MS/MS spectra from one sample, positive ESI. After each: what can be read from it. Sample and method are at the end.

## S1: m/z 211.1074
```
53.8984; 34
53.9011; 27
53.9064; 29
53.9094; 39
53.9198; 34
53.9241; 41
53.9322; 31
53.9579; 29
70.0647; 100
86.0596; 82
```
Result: C10H15N2O3+; most likely C10H14N2O3 as [M+H]+. No structure assigned. Some main peaks are unassigned, so the spectrum may be mixed. Retention 69 s.

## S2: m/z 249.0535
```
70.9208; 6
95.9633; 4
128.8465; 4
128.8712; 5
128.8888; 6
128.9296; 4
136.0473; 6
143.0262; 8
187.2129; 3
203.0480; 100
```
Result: Losses from the precursor: CH2O2 to 203.0480. Candidate ion formulas, none certain: C16H9O3+ 0.12. Retention 73 s.

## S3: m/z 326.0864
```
92.0969; 6
92.1146; 9
92.1207; 10
143.0357; 9
150.0544; 100 = C8H8NO2+ (loss of C6H8O6)
191.7714; 8
192.1858; 8
192.2201; 8
262.7507; 8
317.8230; 6
```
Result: Best ion formula, uncertain: C14H16NO8+. Estimated probability 0.78. Retention 131 s.

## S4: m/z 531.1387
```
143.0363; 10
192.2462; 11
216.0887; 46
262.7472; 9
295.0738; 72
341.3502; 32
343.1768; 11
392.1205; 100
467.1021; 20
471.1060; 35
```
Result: Candidate ion formulas, none certain: C28H23N2O9+ 0.10. Retention 132 s.

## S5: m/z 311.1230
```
92.1136; 6
128.8307; 4
136.0757; 9 = C8H10NO+ (loss of C6H9NO5)
143.0219; 7
165.0542; 27 = C9H9O3+ (loss of C5H10N2O3)
182.0806; 100 = C9H12NO3+ (loss of C5H7NO3)
192.2083; 6
192.2306; 7
262.7542; 4
294.0940; 5
```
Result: [M+H]+ of C14H18N2O6; a weak lead is Glutamyltyrosine, NC(CCC(=O)NC(Cc1ccc(O)cc1)C(=O)O)C(=O)O or something close to it. Likely class: Carboxylic acids and derivatives. This scan alone may not settle the call. Estimated probability 0.53. Retention 138 s.
Ranked candidates for C14H18N2O6 [M+H]+: Glutamyltyrosine, NC(CCC(=O)NC(Cc1ccc(O)cc1)C(=O)O)C(=O)O (0.39); alpha-Glutamyl-Tyrosine, NC(CCC(=O)O)C(=O)NC(Cc1ccc(O)cc1)C(=O)O (0.13); something else (0.48)

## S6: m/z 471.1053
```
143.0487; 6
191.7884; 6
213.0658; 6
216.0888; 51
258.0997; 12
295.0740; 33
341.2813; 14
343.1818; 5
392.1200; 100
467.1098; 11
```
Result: Losses from the precursor: C6H8O6 to 295.0740. Candidate ion formulas, none certain: C19H23N2O10S+ 0.15. Retention 217 s.

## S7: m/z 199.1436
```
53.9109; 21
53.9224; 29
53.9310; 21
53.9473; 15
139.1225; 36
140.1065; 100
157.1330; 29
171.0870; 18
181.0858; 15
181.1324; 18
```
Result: C10H19N2O2+; most likely C10H18N2O2 as [M+H]+. No structure assigned. Some main peaks are unassigned, so the spectrum may be mixed. Retention 252 s.

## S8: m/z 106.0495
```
53.9056; 10
53.9136; 11
53.9156; 14
53.9261; 12
53.9300; 17
53.9394; 9
53.9535; 11
53.9651; 10
60.0439; 100 = C2H6NO+ (loss of CH2O2)
88.0388; 32 = C3H6NO2+ (loss of H2O)
```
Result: [M+H]+ of C3H7NO3; best candidate, uncertain: SERINE, NC(CO)C(=O)O. Likely class: Carboxylic acids and derivatives. Estimated probability 0.57. Retention 260 s.
Ranked candidates for C3H7NO3 [M+H]+: SERINE, NC(CO)C(=O)O (0.57); something else (0.43)

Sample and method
Organism or sample type: Homo sapiens
Acquired on: LTQ Orbitrap
Study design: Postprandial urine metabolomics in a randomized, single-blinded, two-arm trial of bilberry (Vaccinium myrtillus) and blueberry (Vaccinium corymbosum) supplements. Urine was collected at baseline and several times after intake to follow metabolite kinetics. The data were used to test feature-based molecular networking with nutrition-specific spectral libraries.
Method: positive ionization, DDA, LTQ Orbitrap
Material: urine
Treatment: bilberry (Vaccinium myrtillus) supplement
Time: 0 min
Data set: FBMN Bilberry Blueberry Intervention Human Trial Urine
